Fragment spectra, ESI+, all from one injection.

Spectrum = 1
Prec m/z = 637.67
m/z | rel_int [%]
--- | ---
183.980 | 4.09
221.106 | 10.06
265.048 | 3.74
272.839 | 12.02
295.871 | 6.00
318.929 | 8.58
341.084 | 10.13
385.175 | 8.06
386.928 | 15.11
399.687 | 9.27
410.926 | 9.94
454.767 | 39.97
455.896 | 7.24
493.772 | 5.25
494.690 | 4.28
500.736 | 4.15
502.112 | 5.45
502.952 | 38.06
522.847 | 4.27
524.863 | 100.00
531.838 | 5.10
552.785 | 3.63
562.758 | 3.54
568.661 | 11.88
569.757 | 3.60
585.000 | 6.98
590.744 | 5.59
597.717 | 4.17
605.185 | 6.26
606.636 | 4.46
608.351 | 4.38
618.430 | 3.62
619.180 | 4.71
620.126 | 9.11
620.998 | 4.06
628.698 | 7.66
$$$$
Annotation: Reads as inorganic or metal-containing ion. Eluted at 44.1 min.

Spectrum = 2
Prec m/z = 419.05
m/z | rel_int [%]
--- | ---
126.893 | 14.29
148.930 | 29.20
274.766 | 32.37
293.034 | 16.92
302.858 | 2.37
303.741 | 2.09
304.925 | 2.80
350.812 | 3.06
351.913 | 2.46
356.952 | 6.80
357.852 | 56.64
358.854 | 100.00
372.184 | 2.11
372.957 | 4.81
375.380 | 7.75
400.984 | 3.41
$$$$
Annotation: Reads as inorganic or metal-containing ion. Eluted at 44.1 min.

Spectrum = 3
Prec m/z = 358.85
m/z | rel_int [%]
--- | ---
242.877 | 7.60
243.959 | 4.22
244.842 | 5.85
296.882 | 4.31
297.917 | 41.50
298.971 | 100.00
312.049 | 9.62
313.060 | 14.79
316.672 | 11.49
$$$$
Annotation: Reads as inorganic or metal-containing ion. Eluted at 44.1 min.

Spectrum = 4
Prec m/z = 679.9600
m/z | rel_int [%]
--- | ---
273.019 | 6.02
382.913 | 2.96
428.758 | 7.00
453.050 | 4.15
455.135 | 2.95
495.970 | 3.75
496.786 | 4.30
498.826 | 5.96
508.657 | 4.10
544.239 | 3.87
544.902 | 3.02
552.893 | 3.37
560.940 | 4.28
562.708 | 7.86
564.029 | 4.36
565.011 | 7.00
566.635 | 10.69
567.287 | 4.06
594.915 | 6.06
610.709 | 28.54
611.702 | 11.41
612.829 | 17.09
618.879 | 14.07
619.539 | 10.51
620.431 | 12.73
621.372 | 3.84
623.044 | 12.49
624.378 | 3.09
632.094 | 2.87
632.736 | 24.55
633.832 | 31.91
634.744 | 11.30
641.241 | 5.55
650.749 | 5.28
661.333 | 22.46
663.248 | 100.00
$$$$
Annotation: Reads as inorganic or metal-containing ion. Eluted at 44.2 min.

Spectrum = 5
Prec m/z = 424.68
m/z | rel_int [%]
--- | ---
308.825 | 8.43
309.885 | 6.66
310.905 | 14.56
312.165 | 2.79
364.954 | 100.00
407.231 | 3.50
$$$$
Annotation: Reads as inorganic or metal-containing ion. Eluted at 44.3 min.

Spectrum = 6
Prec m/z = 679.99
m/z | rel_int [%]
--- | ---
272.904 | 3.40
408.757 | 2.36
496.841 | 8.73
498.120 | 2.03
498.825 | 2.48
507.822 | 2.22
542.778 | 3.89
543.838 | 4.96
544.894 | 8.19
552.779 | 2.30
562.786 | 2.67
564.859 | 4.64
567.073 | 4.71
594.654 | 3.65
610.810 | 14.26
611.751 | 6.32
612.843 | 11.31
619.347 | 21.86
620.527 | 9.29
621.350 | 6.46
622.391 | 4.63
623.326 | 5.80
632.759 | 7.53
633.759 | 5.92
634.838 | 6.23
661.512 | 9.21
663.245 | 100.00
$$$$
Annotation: Reads as inorganic or metal-containing ion. Eluted at 44.5 min.

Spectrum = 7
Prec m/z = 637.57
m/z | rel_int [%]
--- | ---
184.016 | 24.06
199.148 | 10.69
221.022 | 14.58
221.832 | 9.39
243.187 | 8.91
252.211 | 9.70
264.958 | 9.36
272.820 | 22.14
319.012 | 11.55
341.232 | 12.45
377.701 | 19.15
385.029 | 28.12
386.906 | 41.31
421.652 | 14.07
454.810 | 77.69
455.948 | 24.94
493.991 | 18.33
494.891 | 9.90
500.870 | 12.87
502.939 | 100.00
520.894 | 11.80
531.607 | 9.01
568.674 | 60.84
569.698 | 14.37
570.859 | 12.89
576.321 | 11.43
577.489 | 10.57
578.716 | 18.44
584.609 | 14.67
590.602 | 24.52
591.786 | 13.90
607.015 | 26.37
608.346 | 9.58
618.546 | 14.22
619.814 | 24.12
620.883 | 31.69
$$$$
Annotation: Reads as inorganic or metal-containing ion. Eluted at 44.8 min.

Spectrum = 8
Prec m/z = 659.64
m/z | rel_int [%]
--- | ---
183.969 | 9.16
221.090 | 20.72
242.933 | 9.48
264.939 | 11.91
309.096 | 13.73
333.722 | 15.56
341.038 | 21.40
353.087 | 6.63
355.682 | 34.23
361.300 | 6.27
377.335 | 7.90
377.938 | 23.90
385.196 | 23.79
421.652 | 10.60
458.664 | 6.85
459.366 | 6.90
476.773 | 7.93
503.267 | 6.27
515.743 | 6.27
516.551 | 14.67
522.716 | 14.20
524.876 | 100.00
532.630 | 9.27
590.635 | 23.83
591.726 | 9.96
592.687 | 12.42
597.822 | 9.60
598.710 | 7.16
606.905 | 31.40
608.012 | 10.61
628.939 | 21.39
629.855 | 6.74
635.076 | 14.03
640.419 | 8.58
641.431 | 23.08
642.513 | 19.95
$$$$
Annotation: Reads as inorganic or metal-containing ion. Eluted at 46.1 min.

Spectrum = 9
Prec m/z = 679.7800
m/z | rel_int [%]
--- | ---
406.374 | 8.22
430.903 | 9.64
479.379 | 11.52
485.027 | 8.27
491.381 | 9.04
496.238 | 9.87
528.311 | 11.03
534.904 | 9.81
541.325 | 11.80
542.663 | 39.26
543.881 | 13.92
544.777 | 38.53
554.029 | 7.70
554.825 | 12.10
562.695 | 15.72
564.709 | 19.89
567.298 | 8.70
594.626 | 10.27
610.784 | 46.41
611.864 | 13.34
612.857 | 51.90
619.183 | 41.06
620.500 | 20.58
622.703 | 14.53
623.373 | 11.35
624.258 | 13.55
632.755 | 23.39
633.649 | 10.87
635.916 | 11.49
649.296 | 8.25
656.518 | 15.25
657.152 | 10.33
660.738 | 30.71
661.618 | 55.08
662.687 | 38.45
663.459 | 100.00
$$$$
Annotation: Reads as inorganic or metal-containing ion. Eluted at 49.8 min.

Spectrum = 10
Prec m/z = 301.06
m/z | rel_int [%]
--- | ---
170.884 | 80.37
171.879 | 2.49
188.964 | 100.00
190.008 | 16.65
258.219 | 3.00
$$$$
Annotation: Reads as inorganic or metal-containing ion. Eluted at 52.8 min.

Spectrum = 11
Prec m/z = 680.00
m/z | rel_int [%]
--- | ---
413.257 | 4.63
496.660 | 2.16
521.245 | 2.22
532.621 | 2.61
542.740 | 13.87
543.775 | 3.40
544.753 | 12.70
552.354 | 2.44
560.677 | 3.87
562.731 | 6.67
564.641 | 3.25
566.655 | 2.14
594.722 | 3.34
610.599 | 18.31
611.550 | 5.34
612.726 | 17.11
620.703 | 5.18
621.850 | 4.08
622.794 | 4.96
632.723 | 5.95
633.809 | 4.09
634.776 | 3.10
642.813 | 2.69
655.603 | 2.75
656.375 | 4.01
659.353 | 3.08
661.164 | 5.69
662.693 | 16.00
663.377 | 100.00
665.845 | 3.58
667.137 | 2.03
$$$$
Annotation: Reads as inorganic or metal-containing ion. Eluted at 55.4 min.

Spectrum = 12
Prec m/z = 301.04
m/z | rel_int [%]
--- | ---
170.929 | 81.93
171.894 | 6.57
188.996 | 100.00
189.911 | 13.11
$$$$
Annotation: Reads as inorganic or metal-containing ion. Eluted at 57.3 min.

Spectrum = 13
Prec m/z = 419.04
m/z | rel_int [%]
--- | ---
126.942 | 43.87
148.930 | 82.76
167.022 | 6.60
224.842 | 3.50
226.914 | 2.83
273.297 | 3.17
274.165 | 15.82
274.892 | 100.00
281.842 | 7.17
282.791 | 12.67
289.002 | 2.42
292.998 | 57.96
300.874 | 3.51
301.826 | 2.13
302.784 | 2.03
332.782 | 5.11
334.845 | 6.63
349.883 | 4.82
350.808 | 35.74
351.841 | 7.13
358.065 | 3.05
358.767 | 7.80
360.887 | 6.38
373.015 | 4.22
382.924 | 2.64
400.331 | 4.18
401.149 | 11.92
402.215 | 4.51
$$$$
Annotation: Reads as inorganic or metal-containing ion. Eluted at 57.5 min.

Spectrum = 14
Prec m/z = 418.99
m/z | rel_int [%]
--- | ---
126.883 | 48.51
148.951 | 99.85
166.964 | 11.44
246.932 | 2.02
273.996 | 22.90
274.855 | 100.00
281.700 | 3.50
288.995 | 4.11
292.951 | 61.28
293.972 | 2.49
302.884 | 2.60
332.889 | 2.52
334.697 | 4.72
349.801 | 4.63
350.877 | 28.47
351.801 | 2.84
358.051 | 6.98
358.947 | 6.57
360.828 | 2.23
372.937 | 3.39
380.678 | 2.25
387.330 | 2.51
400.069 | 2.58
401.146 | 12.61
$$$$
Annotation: Reads as inorganic or metal-containing ion. Eluted at 58.1 min.

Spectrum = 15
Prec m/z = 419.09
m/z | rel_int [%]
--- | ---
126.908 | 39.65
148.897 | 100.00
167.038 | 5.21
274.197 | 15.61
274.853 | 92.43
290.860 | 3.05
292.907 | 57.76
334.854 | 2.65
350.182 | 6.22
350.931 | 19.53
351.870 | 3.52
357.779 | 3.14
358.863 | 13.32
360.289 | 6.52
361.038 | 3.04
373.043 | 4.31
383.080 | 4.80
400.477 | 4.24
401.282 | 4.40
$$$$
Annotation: Reads as inorganic or metal-containing ion. Eluted at 59.7 min.

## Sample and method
Organism or sample type: Picocystis sp.
Instrument: LTQ XL
Preparation in this study: Total lipid extracts of phytoplankton cultures analysed by LC-MS on an LTQ XL in positive ion mode.
Strain: SENEW1
Method: LTQ XL, positive mode
Extract: total lipid extract
Study: Eukaryotic marine phytoplankton cultures total lipid extracts positive mode
MassIVE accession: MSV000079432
